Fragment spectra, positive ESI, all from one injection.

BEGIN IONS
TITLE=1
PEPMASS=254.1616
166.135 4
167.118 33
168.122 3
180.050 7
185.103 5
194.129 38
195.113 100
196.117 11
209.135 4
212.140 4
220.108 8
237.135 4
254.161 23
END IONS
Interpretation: [M+H]+ of C11H19N5O2; a weak lead is Verpacamide A, NC(N)=NCCCC1NC(=O)C2CCCN2C1=O or something close to it. Class: Carboxylic acids and derivatives. Estimated probability 0.58. Retention time: 43 s.
Peak assignments: m/z 167.118 C9H15N2O+ | m/z 185.103 C7H13N4O2+ | m/z 194.129 C10H16N3O+ | m/z 195.113 C10H15N2O2+ | m/z 254.161 C11H20N5O2+ (precursor)
Chance of each structure for C11H19N5O2 [M+H]+: 0.58 Verpacamide A, NC(N)=NCCCC1NC(=O)C2CCCN2C1=O | 0.42 something else

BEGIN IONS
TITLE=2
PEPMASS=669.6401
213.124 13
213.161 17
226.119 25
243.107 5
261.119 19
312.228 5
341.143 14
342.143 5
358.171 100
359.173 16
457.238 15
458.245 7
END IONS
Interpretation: Ranked ion formulas (unconfirmed): C41H86N2O2P+, score 0.13; C42H85O5+, score 0.11. Retention time: 196 s.

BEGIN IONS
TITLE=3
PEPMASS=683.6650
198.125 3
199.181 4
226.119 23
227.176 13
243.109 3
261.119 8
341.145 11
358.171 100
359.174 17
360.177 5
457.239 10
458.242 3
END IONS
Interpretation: Ranked ion formulas (unconfirmed): C42H87N2O4+, score 0.40. Retention time: 218 s.

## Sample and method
Species: Sorangium cellulosum
Instrument: maXis 4G
Preparation in this study: Culture extracts (pools of three biological replicates) and medium blank extracts; LC-MS on maXis 4G qTOF, auto-MS2 versus SPL-MS2 acquisition.
Method: auto-MS2
Extract: culture extract
Strain: So ce38
Medium: A medium
Project: Sorangium cellulosum So ce38 and So ceGT47, various media, auto-MS2 and SPL-MS2
